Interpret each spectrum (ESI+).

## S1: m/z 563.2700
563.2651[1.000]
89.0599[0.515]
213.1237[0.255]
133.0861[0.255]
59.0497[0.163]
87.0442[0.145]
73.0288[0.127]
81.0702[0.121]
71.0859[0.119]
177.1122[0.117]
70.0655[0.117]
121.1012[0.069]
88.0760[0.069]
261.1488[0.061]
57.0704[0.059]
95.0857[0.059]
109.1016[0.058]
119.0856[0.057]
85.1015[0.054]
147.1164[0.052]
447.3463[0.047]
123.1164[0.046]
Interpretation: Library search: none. No formula scored well. By mass alone: 89.0599 C4H9O2+, 88.0760 C4H10NO+, 87.0442 C4H7O2+, 81.0702 C6H9+, 73.0288 C3H5O2+, 71.0859 C5H11+, 70.0655 C4H8N+, 59.0497 C3H7O+. RT = 338 s

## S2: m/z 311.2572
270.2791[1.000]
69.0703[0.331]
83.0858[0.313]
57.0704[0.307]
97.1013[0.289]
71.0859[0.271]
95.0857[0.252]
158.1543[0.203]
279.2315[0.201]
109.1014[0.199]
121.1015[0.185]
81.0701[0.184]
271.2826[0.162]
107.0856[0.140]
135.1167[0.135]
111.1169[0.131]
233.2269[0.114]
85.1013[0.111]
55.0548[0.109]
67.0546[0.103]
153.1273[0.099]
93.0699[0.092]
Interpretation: Composition C19H35O3+; not identified further. Estimated probability 1.00. RT = 339 s

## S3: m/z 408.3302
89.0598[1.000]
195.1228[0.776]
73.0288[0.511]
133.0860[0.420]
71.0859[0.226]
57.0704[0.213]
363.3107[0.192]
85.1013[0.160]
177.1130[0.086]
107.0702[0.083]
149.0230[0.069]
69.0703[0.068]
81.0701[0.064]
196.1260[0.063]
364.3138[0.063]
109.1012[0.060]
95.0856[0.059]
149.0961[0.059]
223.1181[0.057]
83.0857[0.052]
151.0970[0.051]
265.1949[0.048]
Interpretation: [M+NH4]+ of C21H42O6; a weak lead is 2-[2-[2-(2-dodecoxyethoxy)ethoxy]ethoxy]ethyl formate, CCCCCCCCCCCCOCCOCCOCCOCCOC=O or something close to it. Estimated probability 0.69. RT = 339 s.
Possible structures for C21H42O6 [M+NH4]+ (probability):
- 2-[2-[2-(2-dodecoxyethoxy)ethoxy]ethoxy]ethyl formate, CCCCCCCCCCCCOCCOCCOCCOCCOC=O: 0.69
- not listed: 0.31

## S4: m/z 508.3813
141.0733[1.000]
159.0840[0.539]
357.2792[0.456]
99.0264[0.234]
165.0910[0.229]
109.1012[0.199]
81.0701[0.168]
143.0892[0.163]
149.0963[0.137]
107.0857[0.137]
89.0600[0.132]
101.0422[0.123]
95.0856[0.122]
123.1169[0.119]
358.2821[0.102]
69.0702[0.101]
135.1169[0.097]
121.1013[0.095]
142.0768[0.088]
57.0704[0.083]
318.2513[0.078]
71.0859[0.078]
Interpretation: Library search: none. Formula candidates: C30H54NO3S+ 0.25. By mass alone: 135.1169 C10H15+, 123.1169 C9H15+, 109.1012 C8H13+, 107.0857 C8H11+, 95.0856 C7H11+, 89.0600 C4H9O2+, 81.0701 C6H9+, 69.0702 C5H9+. RT = 339 s

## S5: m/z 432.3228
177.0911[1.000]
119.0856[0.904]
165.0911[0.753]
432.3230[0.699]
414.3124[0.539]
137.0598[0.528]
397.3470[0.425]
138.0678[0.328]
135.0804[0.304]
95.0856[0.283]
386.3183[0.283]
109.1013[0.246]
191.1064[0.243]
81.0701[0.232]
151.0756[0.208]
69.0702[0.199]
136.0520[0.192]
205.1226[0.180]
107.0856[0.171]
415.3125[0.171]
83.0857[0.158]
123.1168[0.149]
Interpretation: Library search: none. Formula candidates: C25H42N3O3+ 0.87. Top candidate: [M+H]+ of C25H41N3O3. Precursor loses H2O to 414.3124, CH2O2 to 386.3183. By mass alone: 123.1168 C9H15+, 119.0856 C9H11+, 109.1013 C8H13+, 107.0856 C8H11+, 95.0856 C7H11+, 83.0857 C6H11+, 81.0701 C6H9+, 69.0702 C5H9+. RT = 340 s

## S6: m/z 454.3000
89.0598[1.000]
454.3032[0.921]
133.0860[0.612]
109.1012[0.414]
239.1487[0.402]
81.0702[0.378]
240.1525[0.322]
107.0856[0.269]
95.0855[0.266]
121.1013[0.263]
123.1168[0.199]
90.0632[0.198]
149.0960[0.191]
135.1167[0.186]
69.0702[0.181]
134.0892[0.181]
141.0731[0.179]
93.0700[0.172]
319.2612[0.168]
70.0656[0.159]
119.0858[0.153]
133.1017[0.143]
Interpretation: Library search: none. Formula candidates: C21H44NO9+ 0.39. By mass alone: 135.1167 C10H15+, 123.1168 C9H15+, 109.1012 C8H13+, 107.0856 C8H11+, 95.0855 C7H11+, 89.0598 C4H9O2+, 81.0702 C6H9+, 69.0702 C5H9+. RT = 340 s

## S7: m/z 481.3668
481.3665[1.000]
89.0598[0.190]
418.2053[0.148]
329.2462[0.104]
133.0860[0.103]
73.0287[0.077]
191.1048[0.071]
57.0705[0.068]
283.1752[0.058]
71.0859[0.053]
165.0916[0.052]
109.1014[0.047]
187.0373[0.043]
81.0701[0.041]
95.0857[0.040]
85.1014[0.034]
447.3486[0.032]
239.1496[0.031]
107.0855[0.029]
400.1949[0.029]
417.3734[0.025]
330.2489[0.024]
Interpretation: Ion C30H50NaO3+, likely [M+Na]+ of C30H50O3; structure open. This scan alone may not settle the call. Estimated probability 0.72. RT = 340 s

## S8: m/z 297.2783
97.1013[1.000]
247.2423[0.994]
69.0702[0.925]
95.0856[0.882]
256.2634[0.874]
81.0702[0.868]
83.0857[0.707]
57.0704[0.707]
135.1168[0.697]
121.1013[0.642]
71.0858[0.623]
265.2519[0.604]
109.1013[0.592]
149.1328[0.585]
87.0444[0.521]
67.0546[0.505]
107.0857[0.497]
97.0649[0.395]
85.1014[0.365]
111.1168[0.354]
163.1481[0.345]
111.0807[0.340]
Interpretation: Tentatively the lipid FA 18:1 methyl ester (C19H36O2, [M+H]+). Estimated probability 0.64. RT = 341 s

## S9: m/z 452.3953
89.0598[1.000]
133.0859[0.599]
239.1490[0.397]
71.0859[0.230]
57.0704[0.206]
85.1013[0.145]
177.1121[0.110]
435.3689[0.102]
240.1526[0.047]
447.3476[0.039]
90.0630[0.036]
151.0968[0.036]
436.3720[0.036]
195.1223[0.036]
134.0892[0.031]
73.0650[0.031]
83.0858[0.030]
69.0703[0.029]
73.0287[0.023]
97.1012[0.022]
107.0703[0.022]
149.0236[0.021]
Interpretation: [M+NH4]+ of C24H50O6; a weak lead is CCCCCCCCCCCCCCOCCOCCOCCOCCOCCO or something close to it. Estimated probability 0.55. RT = 342 s.
Possible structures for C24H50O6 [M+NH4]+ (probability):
- CCCCCCCCCCCCCCOCCOCCOCCOCCOCCO: 0.55
- not listed: 0.45

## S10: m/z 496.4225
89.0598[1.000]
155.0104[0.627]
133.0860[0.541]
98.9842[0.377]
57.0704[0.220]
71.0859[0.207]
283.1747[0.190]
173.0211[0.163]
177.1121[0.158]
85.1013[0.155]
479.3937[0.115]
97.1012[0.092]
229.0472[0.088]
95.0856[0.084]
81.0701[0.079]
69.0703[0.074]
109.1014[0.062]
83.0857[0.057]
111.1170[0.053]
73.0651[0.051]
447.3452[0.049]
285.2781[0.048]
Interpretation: [M+NH4]+ of C26H54O7; a weak lead is 3,6,9,12,15,18-Hexaoxadotriacontan-1-ol, CCCCCCCCCCCCCCOCCOCCOCCOCCOCCOCCO or something close to it. Likely class: Organooxygen compounds. Estimated probability 0.54. RT = 342 s.
Possible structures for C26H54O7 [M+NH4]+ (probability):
- 3,6,9,12,15,18-Hexaoxadotriacontan-1-ol, CCCCCCCCCCCCCCOCCOCCOCCOCCOCCOCCO: 0.54
- CCCCCCCCCCCCCCC(O)COCCOCCOCCOCCOCCO: 0.04
- not listed: 0.42

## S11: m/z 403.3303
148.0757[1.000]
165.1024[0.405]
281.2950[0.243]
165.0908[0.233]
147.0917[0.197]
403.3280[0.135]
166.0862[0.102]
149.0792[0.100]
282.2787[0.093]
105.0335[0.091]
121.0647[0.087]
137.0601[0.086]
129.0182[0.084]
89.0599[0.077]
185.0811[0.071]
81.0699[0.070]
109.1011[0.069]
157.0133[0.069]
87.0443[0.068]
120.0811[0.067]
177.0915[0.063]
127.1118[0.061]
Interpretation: Ion C25H43N2O2+, likely [M+H]+ of C25H42N2O2; structure open. Estimated probability 0.77. RT = 342 s

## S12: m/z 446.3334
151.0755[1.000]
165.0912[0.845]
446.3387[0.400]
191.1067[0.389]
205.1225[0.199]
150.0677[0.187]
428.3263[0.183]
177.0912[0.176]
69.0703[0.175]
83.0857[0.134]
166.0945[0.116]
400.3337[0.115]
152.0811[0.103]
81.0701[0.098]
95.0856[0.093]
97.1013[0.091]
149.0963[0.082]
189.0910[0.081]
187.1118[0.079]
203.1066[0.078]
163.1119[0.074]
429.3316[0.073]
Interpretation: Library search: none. No formula scored well. By mass alone: 97.1013 C7H13+, 95.0856 C7H11+, 83.0857 C6H11+, 81.0701 C6H9+, 69.0703 C5H9+. RT = 343 s

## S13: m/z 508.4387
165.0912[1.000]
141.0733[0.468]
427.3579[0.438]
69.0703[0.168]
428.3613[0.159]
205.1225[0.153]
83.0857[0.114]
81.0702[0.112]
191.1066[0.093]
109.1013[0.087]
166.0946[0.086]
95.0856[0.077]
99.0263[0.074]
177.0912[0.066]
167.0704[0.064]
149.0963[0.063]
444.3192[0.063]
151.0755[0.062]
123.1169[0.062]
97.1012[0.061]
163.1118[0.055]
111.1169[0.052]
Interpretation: Tentative composition C31H58NO4+. This scan alone may not settle the call. Estimated probability 0.83. RT = 343 s

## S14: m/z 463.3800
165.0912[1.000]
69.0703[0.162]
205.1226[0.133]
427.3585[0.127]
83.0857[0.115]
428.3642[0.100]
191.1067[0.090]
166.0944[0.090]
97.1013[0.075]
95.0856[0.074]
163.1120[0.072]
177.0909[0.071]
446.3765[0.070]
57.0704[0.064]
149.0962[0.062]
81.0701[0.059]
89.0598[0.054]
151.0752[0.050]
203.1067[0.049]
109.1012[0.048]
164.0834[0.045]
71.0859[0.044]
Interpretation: Ion C29H51O4+, likely [M+H]+ of C29H50O4; structure open. This scan alone may not settle the call. Estimated probability 0.81. RT = 343 s.
Possible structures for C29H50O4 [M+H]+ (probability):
- Cc1c(C)c2c(c(C)c1O)CCC(C)(CCCC(C)CCCC(C)(O)CCCC(C)(C)O)O2: 0.14
- Cc1c(C)c2c(c(C)c1O)CCC(C)(CCCC(C)CC(O)CC(C)CCCC(C)(C)O)O2: 0.04
- CC1=C(C)C(=O)C(CCC(C)(O)CCCC(C)CCCC(C)CCCC(C)CO)=C(C)C1=O: 0.04
- not listed: 0.78

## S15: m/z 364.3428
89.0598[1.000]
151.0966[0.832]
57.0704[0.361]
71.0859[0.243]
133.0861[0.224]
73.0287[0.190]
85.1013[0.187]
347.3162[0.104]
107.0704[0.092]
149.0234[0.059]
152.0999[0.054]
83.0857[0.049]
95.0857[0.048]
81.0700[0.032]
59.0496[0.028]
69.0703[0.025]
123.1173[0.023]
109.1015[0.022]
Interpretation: [M+NH4]+ of C20H42O4; probably 2-[2-(2-tetradecoxyethoxy)ethoxy]ethanol, CCCCCCCCCCCCCCOCCOCCOCCO or a near isomer. Estimated probability 0.70. RT = 344 s.
Possible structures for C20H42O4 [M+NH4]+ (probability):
- 2-[2-(2-tetradecoxyethoxy)ethoxy]ethanol, CCCCCCCCCCCCCCOCCOCCOCCO: 0.70
- not listed: 0.30

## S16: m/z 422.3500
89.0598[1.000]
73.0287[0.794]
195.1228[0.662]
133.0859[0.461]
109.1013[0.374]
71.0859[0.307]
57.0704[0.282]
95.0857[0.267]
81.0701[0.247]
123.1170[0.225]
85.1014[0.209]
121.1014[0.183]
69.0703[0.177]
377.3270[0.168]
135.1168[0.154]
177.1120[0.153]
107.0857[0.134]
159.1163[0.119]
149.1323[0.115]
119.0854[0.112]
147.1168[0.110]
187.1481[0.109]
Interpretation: Ion C22H48NO6+, likely [M+NH4]+ of C22H44O6; structure open. Estimated probability 0.86. RT = 344 s.
Possible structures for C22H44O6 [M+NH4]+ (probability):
- CCCCCCCCCCCCCOCCOCCOCCOCCOC=O (in silico): 0.20
- not listed: 0.80

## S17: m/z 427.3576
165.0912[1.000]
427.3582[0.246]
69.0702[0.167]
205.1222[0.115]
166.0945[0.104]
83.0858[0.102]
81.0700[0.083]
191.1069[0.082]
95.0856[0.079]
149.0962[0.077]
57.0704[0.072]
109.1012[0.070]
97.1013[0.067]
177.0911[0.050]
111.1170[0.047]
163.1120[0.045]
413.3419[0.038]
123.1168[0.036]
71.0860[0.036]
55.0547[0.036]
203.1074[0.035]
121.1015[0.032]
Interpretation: Ion C29H47O2+, likely [M+H]+ of C29H46O2; structure open. Estimated probability 0.84. RT = 344 s.
Possible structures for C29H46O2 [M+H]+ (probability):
- CC(C)=CCCC(C)=CCCC(C)CCCC1(C)CCc2c(C)c(O)c(C)c(C)c2O1: 0.49
- not listed: 0.51

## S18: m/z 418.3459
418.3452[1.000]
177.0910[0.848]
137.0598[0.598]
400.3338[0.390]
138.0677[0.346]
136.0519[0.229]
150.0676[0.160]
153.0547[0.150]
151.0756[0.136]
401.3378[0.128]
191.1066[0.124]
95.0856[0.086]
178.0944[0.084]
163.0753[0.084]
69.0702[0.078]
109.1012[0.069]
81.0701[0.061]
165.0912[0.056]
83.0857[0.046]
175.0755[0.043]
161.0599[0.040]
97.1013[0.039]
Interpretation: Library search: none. No formula scored well. Precursor loses H2O to 400.3338. By mass alone: 109.1012 C8H13+, 95.0856 C7H11+, 83.0857 C6H11+, 81.0701 C6H9+, 69.0702 C5H9+. RT = 345 s

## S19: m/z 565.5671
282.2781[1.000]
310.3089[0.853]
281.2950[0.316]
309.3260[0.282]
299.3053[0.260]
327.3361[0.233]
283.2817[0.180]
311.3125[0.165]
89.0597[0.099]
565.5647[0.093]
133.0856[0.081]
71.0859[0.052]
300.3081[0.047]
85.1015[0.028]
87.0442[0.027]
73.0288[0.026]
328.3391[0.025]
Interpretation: [M+H]+ of C36H72N2O2; probably N-[2-(hexadecanoylamino)ethyl]octadecanamide, CCCCCCCCCCCCCCCCCC(=O)NCCNC(=O)CCCCCCCCCCCCCCC or a near isomer. Likely class: Fatty Acyls. Estimated probability 0.73. RT = 345 s.
Possible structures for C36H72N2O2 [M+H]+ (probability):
- N-[2-(hexadecanoylamino)ethyl]octadecanamide, CCCCCCCCCCCCCCCCCC(=O)NCCNC(=O)CCCCCCCCCCCCCCC: 0.73
- not listed: 0.27

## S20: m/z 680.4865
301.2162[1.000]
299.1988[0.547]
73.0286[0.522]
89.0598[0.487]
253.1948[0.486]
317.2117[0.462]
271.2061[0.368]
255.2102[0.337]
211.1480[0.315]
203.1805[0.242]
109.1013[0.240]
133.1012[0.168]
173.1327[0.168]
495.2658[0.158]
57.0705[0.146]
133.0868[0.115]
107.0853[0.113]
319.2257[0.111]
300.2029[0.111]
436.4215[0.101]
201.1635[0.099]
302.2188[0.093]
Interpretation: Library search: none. No formula scored well. By mass alone: 173.1327 C13H17+, 133.1012 C10H13+, 109.1013 C8H13+, 107.0853 C8H11+, 89.0598 C4H9O2+, 73.0286 C3H5O2+, 57.0705 C4H9+. RT = 345 s

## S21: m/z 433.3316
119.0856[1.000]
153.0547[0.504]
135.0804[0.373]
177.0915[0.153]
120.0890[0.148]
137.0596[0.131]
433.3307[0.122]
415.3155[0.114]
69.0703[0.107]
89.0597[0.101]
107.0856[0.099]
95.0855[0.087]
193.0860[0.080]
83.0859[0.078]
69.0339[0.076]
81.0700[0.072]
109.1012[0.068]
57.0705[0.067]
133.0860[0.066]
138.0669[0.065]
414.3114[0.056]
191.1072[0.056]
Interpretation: Tentative composition C27H45O4+. This scan alone may not settle the call. Estimated probability 0.88. RT = 345 s

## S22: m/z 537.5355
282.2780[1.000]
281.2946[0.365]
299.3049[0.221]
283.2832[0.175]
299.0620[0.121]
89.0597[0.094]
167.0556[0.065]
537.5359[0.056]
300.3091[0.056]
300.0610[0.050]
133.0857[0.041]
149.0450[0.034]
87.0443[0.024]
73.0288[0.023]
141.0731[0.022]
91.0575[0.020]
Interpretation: [M+H]+ of C34H68N2O2; probably N-[2-(hexadecanoylamino)ethyl]hexadecanamide, CCCCCCCCCCCCCCCC(=O)NCCNC(=O)CCCCCCCCCCCCCCC or a near isomer. Estimated probability 0.71. RT = 346 s.
Possible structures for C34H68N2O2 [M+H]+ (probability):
- N-[2-(hexadecanoylamino)ethyl]hexadecanamide, CCCCCCCCCCCCCCCC(=O)NCCNC(=O)CCCCCCCCCCCCCCC: 0.71
- 2-hexyl-N-[2-(2-hexyldecanoylamino)ethyl]decanamide, CCCCCCCCC(CCCCCC)C(=O)NCCNC(=O)C(CCCCCC)CCCCCCCC: 0.04
- not listed: 0.25

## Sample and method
Organism: Rattus norvegicus
Acquired on: Q Exactive
Sample metadata: material: feces
Title: ONR RatStudy
